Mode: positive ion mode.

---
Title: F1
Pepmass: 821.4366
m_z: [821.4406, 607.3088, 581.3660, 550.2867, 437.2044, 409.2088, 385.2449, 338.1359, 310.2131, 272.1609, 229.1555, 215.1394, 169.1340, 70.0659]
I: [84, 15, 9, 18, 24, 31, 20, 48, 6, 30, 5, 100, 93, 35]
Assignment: Likely formula C38H60N8O12 ([M+H]+, ion C38H61N8O12+). This scan alone may not settle the call. Observed at 6.9 min.
Chance of each structure for C38H60N8O12 [M+H]+: CC(C)CC(NC(=O)C(NC(=O)C1CCCN1C(=O)C(CCC(=O)O)NC(=O)C1CCC(=O)N1)C(C)C)C(=O)NCC(=O)N1CCCC1C(=O)NC(C(=O)O)C(C)C (in silico) 15% | something else 85%

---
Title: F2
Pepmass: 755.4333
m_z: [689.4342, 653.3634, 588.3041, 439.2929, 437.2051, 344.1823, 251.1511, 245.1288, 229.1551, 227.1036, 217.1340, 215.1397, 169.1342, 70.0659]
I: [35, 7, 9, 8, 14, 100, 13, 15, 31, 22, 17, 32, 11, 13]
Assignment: By mass alone: 169.1342 C9H17N2O+, 70.0659 C4H8N+. No confident formula. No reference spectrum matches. Observed at 6.9 min.

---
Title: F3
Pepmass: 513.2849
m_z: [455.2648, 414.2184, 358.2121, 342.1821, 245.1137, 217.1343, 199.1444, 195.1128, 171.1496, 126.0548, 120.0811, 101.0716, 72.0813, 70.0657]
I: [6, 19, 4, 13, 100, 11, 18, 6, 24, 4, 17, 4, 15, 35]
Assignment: By mass alone: 171.1496 C9H19N2O+, 120.0811 C8H10N+, 70.0657 C4H8N+. No confident formula. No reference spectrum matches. Observed at 6.9 min.

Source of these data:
Instrument: impact II
Study design: Bacteria isolated from Scleractinia corals were cultured on agar or in broth and extracted, either wet or lyophilized. Extracts were tested for activity against pathogenic Vibrio, relevant to Stony Coral Tissue Loss Disease. Media, solvent and LC-MS blanks are included.
Run details: run type: medium control; medium: seawater medium B
Dataset: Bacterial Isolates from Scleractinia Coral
